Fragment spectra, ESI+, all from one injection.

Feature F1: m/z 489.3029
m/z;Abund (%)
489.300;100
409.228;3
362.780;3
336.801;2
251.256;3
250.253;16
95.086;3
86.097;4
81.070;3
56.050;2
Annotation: By mass alone: 95.086 C7H11+, 86.097 C5H12N+, 81.070 C6H9+, 56.050 C3H6N+. RT = 55.8 min

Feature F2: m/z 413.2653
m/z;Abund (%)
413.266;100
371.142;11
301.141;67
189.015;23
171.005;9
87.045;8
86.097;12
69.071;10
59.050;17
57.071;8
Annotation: By mass alone: 87.045 C4H7O2+, 86.097 C5H12N+, 69.071 C5H9+, 59.050 C3H7O+. Often a marker: 86.097 (leucine or isoleucine immonium); isomers are possible. RT = 55.8 min

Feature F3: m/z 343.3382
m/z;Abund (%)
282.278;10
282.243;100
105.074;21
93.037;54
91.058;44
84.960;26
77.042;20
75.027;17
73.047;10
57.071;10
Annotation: Not annotated. RT = 55.8 min

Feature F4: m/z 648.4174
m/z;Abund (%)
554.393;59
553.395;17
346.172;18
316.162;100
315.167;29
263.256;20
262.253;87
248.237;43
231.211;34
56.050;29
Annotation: No confident match or formula. RT = 55.8 min

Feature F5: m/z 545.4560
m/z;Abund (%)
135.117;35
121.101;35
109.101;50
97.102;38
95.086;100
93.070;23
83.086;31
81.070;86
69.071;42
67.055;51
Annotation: Best ion formula, uncertain: C35H61O4+. Estimated probability 0.70. RT = 55.5 min.
Assigned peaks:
67.055 C5H7+
69.071 C5H9+
81.070 C6H9+
83.086 C6H11+
93.070 C7H9+
95.086 C7H11+
97.102 C7H13+
109.101 C8H13+
121.101 C9H13+
135.117 C10H15+

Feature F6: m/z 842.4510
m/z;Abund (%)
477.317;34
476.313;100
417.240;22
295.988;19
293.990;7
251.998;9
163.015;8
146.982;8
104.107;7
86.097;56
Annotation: By mass alone: 104.107 C5H14NO+, 86.097 C5H12N+. RT = 55.7 min

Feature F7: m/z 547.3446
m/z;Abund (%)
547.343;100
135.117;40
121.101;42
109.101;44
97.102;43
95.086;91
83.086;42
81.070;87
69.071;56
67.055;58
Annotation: By mass alone: 135.117 C10H15+, 121.101 C9H13+, 109.101 C8H13+, 97.102 C7H13+, 95.086 C7H11+, 83.086 C6H11+, 81.070 C6H9+, 69.071 C5H9+, 67.055 C5H7+. Formula candidates: C32H51O5S+ 0.36; C26H52NaO10+ 0.12. RT = 55.4 min

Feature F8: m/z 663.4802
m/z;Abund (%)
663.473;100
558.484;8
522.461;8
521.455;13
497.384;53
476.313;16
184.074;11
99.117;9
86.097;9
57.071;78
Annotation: By mass alone: 99.117 C7H15+, 86.097 C5H12N+. RT = 55.6 min

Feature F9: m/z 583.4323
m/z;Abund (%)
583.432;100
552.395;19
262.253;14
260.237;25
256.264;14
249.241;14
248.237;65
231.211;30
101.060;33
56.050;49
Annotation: By mass alone: 101.060 C5H9O2+. RT = 55.8 min

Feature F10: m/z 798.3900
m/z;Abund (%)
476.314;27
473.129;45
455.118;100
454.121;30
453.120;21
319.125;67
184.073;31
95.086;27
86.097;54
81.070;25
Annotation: By mass alone: 95.086 C7H11+, 86.097 C5H12N+, 81.070 C6H9+. RT = 55.5 min

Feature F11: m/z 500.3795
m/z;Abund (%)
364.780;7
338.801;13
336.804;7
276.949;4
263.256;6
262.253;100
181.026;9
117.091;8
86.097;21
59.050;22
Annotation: Best ion formula, uncertain: C24H54NO9+. Estimated probability 0.79. RT = 55.7 min.
Assigned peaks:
59.050 C3H7O+
117.091 C6H13O2+
262.253 C18H32N+

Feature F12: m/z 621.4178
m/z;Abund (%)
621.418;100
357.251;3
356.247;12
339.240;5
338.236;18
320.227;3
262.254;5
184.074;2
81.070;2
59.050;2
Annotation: Ion formula C30H62NaO11+; adduct and structure open. This ion alone may not settle the call. RT = 55.7 min

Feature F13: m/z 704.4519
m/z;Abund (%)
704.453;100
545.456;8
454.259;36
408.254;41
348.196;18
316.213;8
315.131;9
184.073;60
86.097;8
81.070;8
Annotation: Formula candidates: C43H62NO7+ 0.56. Top candidate: [M+H]+ of C43H61NO7. If C43H62NO7+: main product ions: 454.259 C27H36NO5+, 408.254 C26H34NO3+, 348.196 C23H26NO2+, 316.213 C16H30NO5+, 86.097 C5H12N+, 81.070 C6H9+. RT = 55.4 min

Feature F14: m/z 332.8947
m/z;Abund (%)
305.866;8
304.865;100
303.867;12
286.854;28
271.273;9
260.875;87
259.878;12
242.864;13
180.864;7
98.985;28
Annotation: Likely inorganic or metal-containing ion. Estimated probability 0.80. RT = 55.7 min

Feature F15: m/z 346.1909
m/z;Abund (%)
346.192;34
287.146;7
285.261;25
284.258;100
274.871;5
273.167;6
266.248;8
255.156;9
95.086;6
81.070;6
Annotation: By mass alone: 95.086 C7H11+, 81.070 C6H9+. RT = 55.5 min

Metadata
Source: Bathymodiolus childressi
MS platform: Q Exactive
Preparation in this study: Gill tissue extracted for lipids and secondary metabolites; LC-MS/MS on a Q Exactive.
Sample metadata: material: gill tissue
Study: Bathymodiolus comp
